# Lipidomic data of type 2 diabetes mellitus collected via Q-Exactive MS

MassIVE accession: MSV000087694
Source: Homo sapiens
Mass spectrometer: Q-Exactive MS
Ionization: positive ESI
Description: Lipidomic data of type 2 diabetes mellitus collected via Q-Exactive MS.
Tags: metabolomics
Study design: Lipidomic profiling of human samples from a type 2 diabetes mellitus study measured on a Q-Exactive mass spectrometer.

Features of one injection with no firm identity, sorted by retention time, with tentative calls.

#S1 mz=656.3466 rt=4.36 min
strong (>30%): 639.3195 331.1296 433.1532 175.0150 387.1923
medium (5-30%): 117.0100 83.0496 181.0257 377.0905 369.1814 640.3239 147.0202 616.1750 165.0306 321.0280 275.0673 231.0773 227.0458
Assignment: By mass alone: 83.0496 C5H7O+. Formula: undetermined. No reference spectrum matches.

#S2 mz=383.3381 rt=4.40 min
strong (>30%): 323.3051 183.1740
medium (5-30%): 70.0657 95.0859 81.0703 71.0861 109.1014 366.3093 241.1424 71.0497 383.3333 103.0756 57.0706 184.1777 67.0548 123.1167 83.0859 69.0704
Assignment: By mass alone: 123.1167 C9H15+, 109.1014 C8H13+, 103.0756 C5H11O2+, 95.0859 C7H11+, 83.0859 C6H11+, 81.0703 C6H9+, 71.0861 C5H11+, 71.0497 C4H7O+, 70.0657 C4H8N+, 69.0704 C5H9+, 67.0548 C5H7+. Often a marker: 70.0657 (proline immonium); isomers are possible. Formula: undetermined. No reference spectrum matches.

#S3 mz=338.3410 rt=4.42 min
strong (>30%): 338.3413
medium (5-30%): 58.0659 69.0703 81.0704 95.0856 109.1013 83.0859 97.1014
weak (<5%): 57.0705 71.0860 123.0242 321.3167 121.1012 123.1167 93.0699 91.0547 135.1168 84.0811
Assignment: Tentatively the lipid FA 22:1 amide (C22H43NO, [M+H]+). Estimated probability 0.51.
Fragment ions: 338.3413 precursor; 321.3167 C22H41O+ (NH3 lost); 135.1168 C10H15+; 123.1167 C9H15+; 121.1012 C9H13+; 109.1013 C8H13+; 97.1014 C7H13+; 95.0856 C7H11+; 93.0699 C7H9+; 91.0547 C7H7+; 84.0811 C5H10N+; 83.0859 C6H11+; 81.0704 C6H9+; 71.0860 C5H11+; 69.0703 C5H9+; 58.0659 C3H8N+; 57.0705 C4H9+

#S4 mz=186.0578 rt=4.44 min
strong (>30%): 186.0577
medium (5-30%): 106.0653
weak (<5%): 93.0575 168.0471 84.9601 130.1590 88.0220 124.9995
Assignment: Best ion formula, uncertain: C8H12NO2S+. Estimated probability 0.62.
Fragment ions: 186.0577 precursor; 106.0653 C7H8N+ (CH4O2S lost); 93.0575 C6H7N+•; 88.0220 C3H6NS+ (C5H6O2 lost)

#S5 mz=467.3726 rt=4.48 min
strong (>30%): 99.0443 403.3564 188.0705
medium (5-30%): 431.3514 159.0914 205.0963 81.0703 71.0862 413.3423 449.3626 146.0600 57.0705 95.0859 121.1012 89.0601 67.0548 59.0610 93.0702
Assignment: Best ion formula, uncertain: C28H51O5+. A better scan would help confirm this. Estimated probability 0.78.
Fragment ions: 449.3626 C28H49O4+ (H2O lost); 413.3423 C28H45O2+ (3 H2O lost); 121.1012 C9H13+; 99.0443 C5H7O2+; 95.0859 C7H11+; 93.0702 C7H9+; 81.0703 C6H9+; 71.0862 C5H11+; 67.0548 C5H7+; 57.0705 C4H9+

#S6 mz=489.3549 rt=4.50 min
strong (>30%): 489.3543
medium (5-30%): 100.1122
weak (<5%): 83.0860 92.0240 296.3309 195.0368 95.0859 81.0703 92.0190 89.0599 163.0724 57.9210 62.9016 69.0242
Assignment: By mass alone: 100.1122 C6H14N+, 95.0859 C7H11+, 92.0240 C4H2N3+, 89.0599 C4H9O2+, 83.0860 C6H11+, 81.0703 C6H9+. Formula: undetermined. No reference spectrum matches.

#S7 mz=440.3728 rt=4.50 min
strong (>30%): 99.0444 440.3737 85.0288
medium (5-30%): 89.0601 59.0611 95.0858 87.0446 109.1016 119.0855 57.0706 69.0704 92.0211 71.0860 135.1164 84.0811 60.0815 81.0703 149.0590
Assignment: Best ion formula, uncertain: C26H50NO4+. Class: Fatty Acyls. Estimated probability 0.78.
Fragment ions: 440.3737 precursor; 135.1164 C10H15+; 119.0855 C9H11+; 109.1016 C8H13+; 99.0444 C5H7O2+; 95.0858 C7H11+; 87.0446 C4H7O2+; 85.0288 C4H5O2+; 84.0811 C5H10N+; 81.0703 C6H9+; 71.0860 C5H11+; 69.0704 C5H9+; 60.0815 C3H10N+; 57.0706 C4H9+

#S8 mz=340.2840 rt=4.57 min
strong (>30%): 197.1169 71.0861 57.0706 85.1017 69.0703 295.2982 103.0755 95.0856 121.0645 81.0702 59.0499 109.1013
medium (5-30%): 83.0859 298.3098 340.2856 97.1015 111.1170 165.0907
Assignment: Ion C20H38NO3+, likely [M+NH4]+ of C20H34O3; structure open. Estimated probability 0.78.
Fragment ions: 340.2856 precursor; 197.1169 C11H17O3+; 165.0907 C10H13O2+; 121.0645 C8H9O+; 111.1170 C8H15+; 109.1013 C8H13+; 103.0755 C5H11O2+; 97.1015 C7H13+; 95.0856 C7H11+; 85.1017 C6H13+; 83.0859 C6H11+; 81.0702 C6H9+; 71.0861 C5H11+; 69.0703 C5H9+; 59.0499 C3H7O+; 57.0706 C4H9+

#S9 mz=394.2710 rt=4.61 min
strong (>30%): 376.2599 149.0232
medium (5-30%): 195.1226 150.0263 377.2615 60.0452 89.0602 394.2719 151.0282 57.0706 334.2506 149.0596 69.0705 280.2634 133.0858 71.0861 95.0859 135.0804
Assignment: Losses from the precursor: C2H4O2 to 334.2506. By mass alone: 149.0232 C8H5O3+, 135.0804 C9H11O+, 133.0858 C6H13O3+, 95.0859 C7H11+, 89.0602 C4H9O2+, 71.0861 C5H11+, 69.0705 C5H9+. Often a marker: 149.0232 (phthalate), 89.0602 (polyethylene glycol unit); isomers are possible. Formula: undetermined. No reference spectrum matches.

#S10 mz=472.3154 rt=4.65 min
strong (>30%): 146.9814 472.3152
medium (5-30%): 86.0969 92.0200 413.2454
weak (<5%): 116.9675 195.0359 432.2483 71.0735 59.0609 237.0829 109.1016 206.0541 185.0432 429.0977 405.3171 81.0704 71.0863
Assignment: Ion C23H48NNaO5P+, likely [M+Na]+ of C23H48NO5P; structure open. Estimated probability 0.71.
Fragment ions: 472.3152 precursor; 146.9814 C2H5NaO4P+; 86.0969 C5H12N+
Structure candidates, most likely first: CCCCCCCCCCCCCCCCCC(=O)OP(=O)(O)OCC[N+](C)(C)C as [M+Na]+ (14%); CCCCCCCCCCCCOC1CCCC1COP(=O)([O-])OCC[N+](C)(C)C as [M+Na]+ (7%); CCCCCCCCCCCCOCC1CCCC1OP(=O)([O-])OCC[N+](C)(C)C as [M+Na]+ (5%); not listed (74%)

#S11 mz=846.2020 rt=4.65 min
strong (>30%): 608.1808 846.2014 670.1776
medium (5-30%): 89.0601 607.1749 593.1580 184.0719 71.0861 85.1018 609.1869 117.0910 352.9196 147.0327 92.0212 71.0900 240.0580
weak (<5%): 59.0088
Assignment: By mass alone: 117.0910 C6H13O2+, 89.0601 C4H9O2+, 85.1018 C6H13+, 71.0861 C5H11+. Often a marker: 89.0601 (polyethylene glycol unit); isomers are possible. Formula: undetermined. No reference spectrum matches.

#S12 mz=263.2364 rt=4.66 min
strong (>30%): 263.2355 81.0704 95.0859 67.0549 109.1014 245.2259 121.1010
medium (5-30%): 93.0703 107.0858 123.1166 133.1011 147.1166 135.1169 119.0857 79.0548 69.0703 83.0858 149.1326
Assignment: Losses from the precursor: H2O to 245.2259. By mass alone: 149.1326 C11H17+, 135.1169 C10H15+, 133.1011 C10H13+, 123.1166 C9H15+, 121.1010 C9H13+, 119.0857 C9H11+, 109.1014 C8H13+, 107.0858 C8H11+, 95.0859 C7H11+, 93.0703 C7H9+, 83.0858 C6H11+, 81.0704 C6H9+, 79.0548 C6H7+, 69.0703 C5H9+. Formula: undetermined. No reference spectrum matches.

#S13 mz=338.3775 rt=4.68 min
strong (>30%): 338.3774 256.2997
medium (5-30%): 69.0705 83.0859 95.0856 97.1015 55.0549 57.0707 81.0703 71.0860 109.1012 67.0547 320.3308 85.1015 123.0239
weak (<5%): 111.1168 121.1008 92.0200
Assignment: Ion C23H48N+, likely [M+H]+ of C23H47N; structure open. Estimated probability 0.79.
Fragment ions: 338.3774 precursor; 256.2997 C17H38N+ (C6H10 lost); 111.1168 C8H15+; 109.1012 C8H13+; 97.1015 C7H13+; 95.0856 C7H11+; 85.1015 C6H13+; 83.0859 C6H11+; 81.0703 C6H9+; 71.0860 C5H11+; 69.0705 C5H9+; 67.0547 C5H7+; 57.0707 C4H9+; 55.0549 C4H7+
Structure candidates for C23H47N [M+H]+, most likely first: tricos-14-en-1-amine, CCCCCCCCC=CCCCCCCCCCCCCCN (30%); 2-heptadecyl-6-methylpiperidine, CCCCCCCCCCCCCCCCCC1CCCC(C)N1 (4%); not listed (66%)

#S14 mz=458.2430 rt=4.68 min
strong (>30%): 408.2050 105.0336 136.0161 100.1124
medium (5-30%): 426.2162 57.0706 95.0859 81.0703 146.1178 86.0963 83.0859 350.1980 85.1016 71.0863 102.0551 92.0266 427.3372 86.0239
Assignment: By mass alone: 146.1178 C7H16NO2+, 102.0551 C4H8NO2+, 100.1124 C6H14N+, 95.0859 C7H11+, 86.0963 C5H12N+, 86.0239 C3H4NO2+, 85.1016 C6H13+, 83.0859 C6H11+, 81.0703 C6H9+. Formula: undetermined. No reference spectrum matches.

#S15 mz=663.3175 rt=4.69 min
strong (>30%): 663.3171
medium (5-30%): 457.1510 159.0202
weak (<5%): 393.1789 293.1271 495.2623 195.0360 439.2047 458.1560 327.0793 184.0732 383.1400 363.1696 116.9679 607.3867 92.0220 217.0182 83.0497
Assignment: Best ion formula, uncertain: C33H54NaO8P2+. Estimated probability 0.69.
Fragment ions: 663.3171 precursor; 495.2623 C21H46NaO7P2+; 457.1510 C19H32NaO7P2+; 184.0732 C9H12O4+•
Structure candidates for C33H54O8P2 [M+Na]+, most likely first: CC(C)(C)c1ccc(OP(O)OCC(CO)(CO)COP(O)Oc2ccc(C(C)(C)C)cc2C(C)(C)C)c(C(C)(C)C)c1 (44%); CC(C)(C)c1cccc(C(C)(C)C)c1OP(O)OCC(CO)(CO)COP(O)Oc1c(C(C)(C)C)cccc1C(C)(C)C (7%); not listed (49%)
